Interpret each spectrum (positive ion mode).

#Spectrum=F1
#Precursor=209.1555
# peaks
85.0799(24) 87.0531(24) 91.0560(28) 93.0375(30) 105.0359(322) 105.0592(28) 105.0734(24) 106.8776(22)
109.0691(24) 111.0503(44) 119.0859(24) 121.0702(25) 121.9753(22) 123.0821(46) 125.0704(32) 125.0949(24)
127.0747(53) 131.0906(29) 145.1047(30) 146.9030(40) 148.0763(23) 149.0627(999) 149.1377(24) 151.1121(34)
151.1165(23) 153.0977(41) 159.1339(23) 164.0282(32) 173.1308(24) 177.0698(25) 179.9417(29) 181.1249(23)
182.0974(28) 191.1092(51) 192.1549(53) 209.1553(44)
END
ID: Composition C13H21O2+; not identified further. This scan alone may not settle the call. Some main peaks are unassigned, so the spectrum may be mixed. Elutes at 204 s.

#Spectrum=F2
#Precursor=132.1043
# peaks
86.0984(622)[C5H12N+ loss of CH2O2] 86.9419(29) 87.1014(154) 89.0584(73) 97.9715(121) 100.9591(115) 115.0768(121)[C6H11O2+ loss of NH3] 132.1042(999)[C6H14NO2+ precursor]
END
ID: [M+H]+ of C6H13NO2; a weak lead is Leucine, CC(C)CC(N)C(=O)O or something close to it. This scan alone may not settle the call. Elutes at 205 s.
Structure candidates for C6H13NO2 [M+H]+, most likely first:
- 53% Leucine, CC(C)CC(N)C(=O)O
- 7% Isoleucine, CCC(C)C(N)C(=O)O
- 40% other

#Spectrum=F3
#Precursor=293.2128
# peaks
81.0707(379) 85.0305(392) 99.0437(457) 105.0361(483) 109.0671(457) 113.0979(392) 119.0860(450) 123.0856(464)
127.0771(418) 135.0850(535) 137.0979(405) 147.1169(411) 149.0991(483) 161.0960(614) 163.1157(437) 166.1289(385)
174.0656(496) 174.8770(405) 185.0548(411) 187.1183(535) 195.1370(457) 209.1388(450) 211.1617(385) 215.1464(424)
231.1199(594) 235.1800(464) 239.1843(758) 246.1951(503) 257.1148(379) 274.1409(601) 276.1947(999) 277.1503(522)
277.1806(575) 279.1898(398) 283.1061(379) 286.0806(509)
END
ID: Best ion formula, uncertain: C18H29O3+. This scan alone may not settle the call. Elutes at 206 s.

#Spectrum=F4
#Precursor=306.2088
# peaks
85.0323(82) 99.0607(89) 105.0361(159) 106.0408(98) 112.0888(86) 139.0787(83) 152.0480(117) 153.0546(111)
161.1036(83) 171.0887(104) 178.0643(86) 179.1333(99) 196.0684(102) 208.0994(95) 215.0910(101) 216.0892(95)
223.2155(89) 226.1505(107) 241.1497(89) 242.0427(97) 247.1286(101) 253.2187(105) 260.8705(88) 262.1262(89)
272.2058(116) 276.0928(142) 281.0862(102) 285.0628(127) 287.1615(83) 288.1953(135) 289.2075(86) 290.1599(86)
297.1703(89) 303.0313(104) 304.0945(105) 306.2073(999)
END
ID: Best ion formula, uncertain: C18H28NO3+. Elutes at 207 s.

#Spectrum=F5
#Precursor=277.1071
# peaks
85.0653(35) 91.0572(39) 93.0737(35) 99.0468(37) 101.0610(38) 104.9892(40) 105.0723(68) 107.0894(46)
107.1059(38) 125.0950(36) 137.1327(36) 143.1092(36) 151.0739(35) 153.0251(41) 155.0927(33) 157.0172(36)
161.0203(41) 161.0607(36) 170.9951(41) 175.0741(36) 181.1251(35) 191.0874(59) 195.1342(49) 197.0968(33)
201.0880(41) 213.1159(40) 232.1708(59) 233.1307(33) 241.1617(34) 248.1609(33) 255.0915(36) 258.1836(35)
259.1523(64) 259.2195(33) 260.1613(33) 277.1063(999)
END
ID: Best ion formula, uncertain: C13H18NaO5+. Another ion of the same compound would help confirm this. Elutes at 207 s.

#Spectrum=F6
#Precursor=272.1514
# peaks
86.0619(87)[C4H8NO+] 105.0341(197)[C7H5O+] 107.0874(73)[C8H11+] 109.1024(60)[C8H13+] 121.1055(74) 123.0835(85) 137.0978(80)[C9H13O+] 140.0462(62)
149.0623(999)[C9H9O2+] 150.0655(164) 151.0788(80) 152.9611(74) 153.0742(60) 155.1100(63) 163.0801(60) 163.1131(86)[C11H15O+]
164.1531(78) 169.0857(208)[C9H13O3+] 193.1676(69) 197.0130(73) 200.0885(62) 200.1617(72) 207.1541(93) 209.1761(63)
211.0952(114) 211.1356(62)[C12H19O3+ loss of CH3NO2] 213.1130(74)[C11H17O4+ loss of C2H5NO] 219.9900(91) 229.2128(90) 231.0916(76) 238.1524(64) 242.1045(70)[C11H16NO5+ loss of C2H6]
253.1390(124) 255.1261(120)[C13H19O5+ loss of NH3] 255.1622(276) 261.0534(64)
END
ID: Best ion formula, uncertain: C13H22NO5+. Elutes at 208 s.
Structure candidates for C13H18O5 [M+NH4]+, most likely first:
- 20% 2-[2-(2-hydroxyethoxy)ethoxy]ethyl benzoate, O=C(OCCOCCOCCO)c1ccccc1
- 80% other

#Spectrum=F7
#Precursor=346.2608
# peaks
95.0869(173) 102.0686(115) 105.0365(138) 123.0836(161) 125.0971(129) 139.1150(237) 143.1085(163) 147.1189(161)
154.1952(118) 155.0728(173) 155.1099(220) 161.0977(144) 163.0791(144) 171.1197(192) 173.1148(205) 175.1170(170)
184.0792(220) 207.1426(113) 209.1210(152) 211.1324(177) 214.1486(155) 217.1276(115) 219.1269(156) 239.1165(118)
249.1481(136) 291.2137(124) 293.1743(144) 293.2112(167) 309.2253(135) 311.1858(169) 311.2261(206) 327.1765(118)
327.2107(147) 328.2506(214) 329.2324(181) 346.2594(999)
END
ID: Best ion formula, uncertain: C18H36NO5+. This scan alone may not settle the call. Elutes at 209 s.

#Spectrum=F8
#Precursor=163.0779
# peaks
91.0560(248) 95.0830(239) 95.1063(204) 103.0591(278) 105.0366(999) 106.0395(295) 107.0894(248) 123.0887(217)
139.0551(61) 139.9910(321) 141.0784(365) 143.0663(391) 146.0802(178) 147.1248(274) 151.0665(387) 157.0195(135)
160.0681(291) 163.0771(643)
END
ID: Best ion formula, uncertain: C10H11O2+. This scan alone may not settle the call. Some main peaks are unassigned, so the spectrum may be mixed. Elutes at 210 s.

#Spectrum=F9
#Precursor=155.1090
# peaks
83.0873(24)[C6H11+ loss of C3H4O2] 85.0313(108) 87.0865(26) 91.0567(44)[C7H7+ loss of C2H8O2] 93.0729(41) 95.0152(21) 95.0506(64)[C6H7O+ loss of C3H8O] 95.0884(411)
96.0915(45) 97.0332(24) 98.0699(25) 99.0436(22)[C5H7O2+ loss of C4H8] 99.0831(142) 101.0631(39) 103.0551(20)[C8H7+ loss of CH8O2] 104.9933(29)
105.0487(19) 107.0858(40)[C8H11+ loss of CH4O2] 108.0439(21) 109.1037(316)[C8H13+ loss of CH2O2] 110.1061(48) 111.0854(44) 113.0610(83)[C6H9O2+ loss of C3H6] 113.1000(24)
119.0876(179)[C9H11+ loss of 2 H2O] 120.0880(43) 121.1031(24) 127.1150(54) 128.0919(22) 128.9821(26) 131.0379(26) 131.0697(21)
137.0987(325)[C9H13O+ loss of H2O] 138.1038(24) 145.0370(34) 155.1098(999)[C9H15O2+ precursor]
END
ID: Ion C9H15O2+, likely [M+H]+ of C9H14O2; structure open. Class: Lactones. This scan alone may not settle the call. Elutes at 211 s.
Structure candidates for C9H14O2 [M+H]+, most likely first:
- 30% Octahydrocoumarin, trans-(-)-, O=C1CCC2CCCCC2O1
- 16% 5-pent-1-enyloxolan-2-one, CCCC=CC1CCC(=O)O1
- 4% 5-(3-methylbut-1-enyl)oxolan-2-one, CC(C)C=CC1CCC(=O)O1
- 3% 5-(2,2-dimethylcyclopropyl)oxolan-2-one, CC1(C)CC1C1CCC(=O)O1
- 47% other

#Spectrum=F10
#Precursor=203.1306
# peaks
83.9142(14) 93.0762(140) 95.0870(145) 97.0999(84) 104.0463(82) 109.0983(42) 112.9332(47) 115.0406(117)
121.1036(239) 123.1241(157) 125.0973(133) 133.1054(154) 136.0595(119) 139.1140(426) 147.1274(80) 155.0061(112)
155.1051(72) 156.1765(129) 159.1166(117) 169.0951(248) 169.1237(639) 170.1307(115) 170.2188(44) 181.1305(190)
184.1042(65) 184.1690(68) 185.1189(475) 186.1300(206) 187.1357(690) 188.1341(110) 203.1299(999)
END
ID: Best ion formula, uncertain: C10H19O4+. Elutes at 212 s.

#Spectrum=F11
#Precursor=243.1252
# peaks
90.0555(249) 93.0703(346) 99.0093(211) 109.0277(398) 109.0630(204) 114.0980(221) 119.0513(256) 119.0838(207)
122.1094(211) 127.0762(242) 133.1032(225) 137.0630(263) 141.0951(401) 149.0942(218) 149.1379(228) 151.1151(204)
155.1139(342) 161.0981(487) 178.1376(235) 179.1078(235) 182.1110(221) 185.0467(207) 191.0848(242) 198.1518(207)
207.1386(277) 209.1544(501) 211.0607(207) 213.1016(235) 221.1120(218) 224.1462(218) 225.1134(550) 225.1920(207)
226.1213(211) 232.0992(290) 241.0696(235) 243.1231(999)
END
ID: Best ion formula, uncertain: C12H19O5+. This scan alone may not settle the call. Some main peaks are unassigned, so the spectrum may be mixed. Elutes at 212 s.

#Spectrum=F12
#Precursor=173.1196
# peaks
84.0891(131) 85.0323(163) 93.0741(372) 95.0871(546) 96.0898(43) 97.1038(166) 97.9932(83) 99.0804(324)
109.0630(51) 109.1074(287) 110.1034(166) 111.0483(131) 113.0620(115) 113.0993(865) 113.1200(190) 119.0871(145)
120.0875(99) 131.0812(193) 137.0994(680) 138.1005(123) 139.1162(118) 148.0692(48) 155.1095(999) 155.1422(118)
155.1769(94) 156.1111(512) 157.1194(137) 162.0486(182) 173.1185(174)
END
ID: Composition C9H17O3+; not identified further. This scan alone may not settle the call. Some main peaks are unassigned, so the spectrum may be mixed. Elutes at 213 s.

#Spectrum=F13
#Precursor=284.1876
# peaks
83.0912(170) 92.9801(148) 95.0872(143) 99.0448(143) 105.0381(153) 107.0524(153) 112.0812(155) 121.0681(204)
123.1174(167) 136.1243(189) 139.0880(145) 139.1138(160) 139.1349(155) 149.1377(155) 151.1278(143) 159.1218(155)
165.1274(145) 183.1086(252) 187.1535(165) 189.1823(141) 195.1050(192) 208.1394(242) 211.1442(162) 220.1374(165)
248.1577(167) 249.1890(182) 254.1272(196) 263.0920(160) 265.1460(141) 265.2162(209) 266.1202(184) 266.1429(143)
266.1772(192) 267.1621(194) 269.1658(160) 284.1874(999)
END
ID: Best ion formula, uncertain: C15H26NO4+. Elutes at 215 s.

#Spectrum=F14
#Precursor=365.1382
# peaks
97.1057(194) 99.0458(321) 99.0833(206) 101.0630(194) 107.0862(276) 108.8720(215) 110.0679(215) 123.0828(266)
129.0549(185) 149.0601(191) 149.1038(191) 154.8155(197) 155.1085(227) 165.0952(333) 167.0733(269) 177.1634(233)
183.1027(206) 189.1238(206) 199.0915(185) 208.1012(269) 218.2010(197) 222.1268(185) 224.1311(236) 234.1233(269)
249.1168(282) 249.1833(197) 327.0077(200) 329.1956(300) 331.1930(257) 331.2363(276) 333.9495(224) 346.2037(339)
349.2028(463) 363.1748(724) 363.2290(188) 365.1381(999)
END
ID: Best ion formula, uncertain: C20H22NaO5+. Another ion of the same compound would help confirm this. Elutes at 216 s.

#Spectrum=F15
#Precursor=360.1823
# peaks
91.0561(79)[C7H7+] 95.0860(89)[C7H11+] 105.0358(244)[C7H5O+] 109.1086(79) 125.0727(79) 126.1064(78) 127.1129(77)[C8H15O+] 135.0849(87)
143.1127(263) 149.0649(140) 163.0779(999)[C10H11O2+] 164.0850(193) 173.1332(75)[C13H17+] 183.1370(83) 193.1317(96) 199.1364(75)[C11H19O3+]
205.1306(91) 207.1055(85) 222.9868(77) 227.1319(79) 227.1589(79) 229.1105(75)[C11H17O5+] 235.1586(93) 253.1079(96)[C13H17O5+]
259.1747(83) 277.1018(78) 280.1271(75) 309.2106(84) 323.1833(123) 324.1955(128) 325.1447(93)[C20H21O4+ loss of H2O + NH3] 325.1996(106)
327.1762(83) 327.2192(124) 345.2294(91) 358.2735(81)
END
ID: Best ion formula, uncertain: C20H26NO5+. This scan alone may not settle the call. Elutes at 216 s.

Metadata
Organism: Homo sapiens
Instrument: maXis
Preparation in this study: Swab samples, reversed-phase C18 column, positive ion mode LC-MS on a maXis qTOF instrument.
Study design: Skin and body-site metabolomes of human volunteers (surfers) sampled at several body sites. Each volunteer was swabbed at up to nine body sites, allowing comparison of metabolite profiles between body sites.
Run details: material: swab, nose; method: C18 column, positive mode, maXis
Study: Surferbiome Morocco
